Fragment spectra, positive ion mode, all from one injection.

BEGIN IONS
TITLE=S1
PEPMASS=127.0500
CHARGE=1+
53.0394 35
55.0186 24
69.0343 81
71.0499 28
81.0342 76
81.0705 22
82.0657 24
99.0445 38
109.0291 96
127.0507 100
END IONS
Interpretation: Likely formula C5H6N2O2 ([M+H]+, ion C5H7N2O2+). Elutes at 0.1 min.

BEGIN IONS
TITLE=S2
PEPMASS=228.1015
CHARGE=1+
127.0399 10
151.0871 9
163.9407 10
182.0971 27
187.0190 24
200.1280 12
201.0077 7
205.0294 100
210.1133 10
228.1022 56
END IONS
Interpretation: Best ion formula, uncertain: C14H14NO2+. The call may need more than this one scan. Elutes at 0.6 min.

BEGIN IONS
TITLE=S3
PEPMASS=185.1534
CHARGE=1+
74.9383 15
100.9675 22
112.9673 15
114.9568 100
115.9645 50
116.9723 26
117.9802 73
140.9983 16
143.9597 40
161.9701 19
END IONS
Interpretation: Reads as inorganic or metal-containing ion. Confidence 0.80. Elutes at 0.5 min.

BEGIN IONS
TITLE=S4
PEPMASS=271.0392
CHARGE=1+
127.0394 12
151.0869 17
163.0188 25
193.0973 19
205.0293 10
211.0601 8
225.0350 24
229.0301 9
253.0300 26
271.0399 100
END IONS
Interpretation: Precursor loses H2O to 253.0300, C2H2O to 229.0301, CH2O2 to 225.0350. Small ions: 151.0869 C8H11N2O+, 127.0394 C6H7O3+. Ranked ion formulas (unconfirmed): C11H13ClN2O2P+ 0.23. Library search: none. Elutes at 0.6 min.

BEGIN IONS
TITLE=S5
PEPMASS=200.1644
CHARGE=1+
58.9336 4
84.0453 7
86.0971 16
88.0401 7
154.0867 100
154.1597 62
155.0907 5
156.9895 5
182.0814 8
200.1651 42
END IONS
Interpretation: Ion formula C11H22NO2+; adduct and structure open. Elutes at 0.1 min.

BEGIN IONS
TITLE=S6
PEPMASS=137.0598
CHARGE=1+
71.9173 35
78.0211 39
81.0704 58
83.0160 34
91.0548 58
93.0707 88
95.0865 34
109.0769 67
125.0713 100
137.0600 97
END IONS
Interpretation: Likely formula C8H8O2 ([M+H]+, ion C8H9O2+). Elutes at 0.2 min.

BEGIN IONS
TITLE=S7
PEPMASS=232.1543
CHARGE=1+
81.0343 10 C5H5O+ (C6H17NO3 lost)
86.0971 10 C5H12N+ (C6H10O4 lost)
142.1228 7 C8H16NO+ (C3H6O3 lost)
166.1233 8 C10H16NO+ (CH6O3 lost)
187.0187 16
208.9561 7
214.1092 20
214.1444 100 C11H20NO3+ (H2O lost)
215.0136 36
232.1552 27 precursor
END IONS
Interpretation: Best ion formula, uncertain: C11H22NO4+. Confidence 0.78. Elutes at 0.6 min.

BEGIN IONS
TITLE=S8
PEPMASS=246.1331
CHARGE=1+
70.0659 9 C4H8N+ (C7H12O5 lost)
120.0813 8 C8H10N+ (C3H10O5 lost)
121.0849 5
156.1025 5 C8H14NO2+ (C3H6O3 lost)
182.9974 8
201.0077 12
219.0184 9
228.1241 24 C11H18NO4+ (H2O lost)
229.0290 5
246.1347 100 precursor
END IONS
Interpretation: Best ion formula, uncertain: C11H20NO5+. This ion alone may not settle the call. Confidence 0.53. Elutes at 0.6 min.

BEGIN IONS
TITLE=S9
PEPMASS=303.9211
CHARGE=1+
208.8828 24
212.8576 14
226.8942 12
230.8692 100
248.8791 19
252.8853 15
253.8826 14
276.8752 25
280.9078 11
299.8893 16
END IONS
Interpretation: Reads as inorganic or metal-containing ion. Confidence 0.80. Elutes at 0.6 min.

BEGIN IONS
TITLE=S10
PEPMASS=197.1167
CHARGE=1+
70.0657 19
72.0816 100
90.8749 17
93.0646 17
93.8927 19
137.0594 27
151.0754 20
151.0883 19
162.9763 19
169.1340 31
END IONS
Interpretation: Precursor loses C2H6O to 151.0754. Small ions: 72.0816 C4H10N+. Formula: undetermined. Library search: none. Elutes at 0.1 min.

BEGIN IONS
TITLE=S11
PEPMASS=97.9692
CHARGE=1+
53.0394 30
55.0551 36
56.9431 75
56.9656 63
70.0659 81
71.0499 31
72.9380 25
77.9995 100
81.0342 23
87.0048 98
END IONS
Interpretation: Formula: undetermined. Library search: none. Elutes at 0.6 min.

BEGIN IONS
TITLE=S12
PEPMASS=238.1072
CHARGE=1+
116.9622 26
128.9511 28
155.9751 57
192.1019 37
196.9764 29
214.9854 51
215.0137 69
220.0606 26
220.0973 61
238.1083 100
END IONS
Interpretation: Best ion formula, uncertain: C12H16NO4+. Elutes at 0.6 min.

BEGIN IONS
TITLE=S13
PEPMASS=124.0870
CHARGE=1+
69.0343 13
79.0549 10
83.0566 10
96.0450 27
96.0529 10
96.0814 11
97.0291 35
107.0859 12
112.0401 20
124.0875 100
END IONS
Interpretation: Best ion formula, uncertain: C6H10N3+. Elutes at 0.5 min.

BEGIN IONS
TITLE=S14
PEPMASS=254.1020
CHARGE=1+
81.0344 44 C5H5O+ (C7H11NO4 lost)
177.1029 73
188.0705 40 C11H10NO2+ (CH6O3 lost)
195.1140 49
208.1338 40
213.0251 33
226.9648 34
231.0346 34
237.1233 56
254.1028 100 precursor
END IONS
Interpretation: Ion formula C12H16NO5+; adduct and structure open. This ion alone may not settle the call. Confidence 0.97. Elutes at 0.6 min.

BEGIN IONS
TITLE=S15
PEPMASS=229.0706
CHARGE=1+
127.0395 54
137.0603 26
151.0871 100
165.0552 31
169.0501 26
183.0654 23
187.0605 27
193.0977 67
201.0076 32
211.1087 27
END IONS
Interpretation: Best ion formula, uncertain: C10H13O6+. Elutes at 0.6 min.

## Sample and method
Source given for the study: cereal vinegar sediment (food)
Instrument: Q Exactive HF-X
Study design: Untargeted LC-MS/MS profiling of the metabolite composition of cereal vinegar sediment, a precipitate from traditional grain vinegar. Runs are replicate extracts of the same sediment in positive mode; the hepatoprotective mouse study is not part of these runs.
Extract: 80% methanol
Method: positive mode, HSS T3, Q Exactive HF-X
Material: cereal vinegar sediment
Title: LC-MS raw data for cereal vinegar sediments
Tags: cereal vinegar sediment, LC-MS
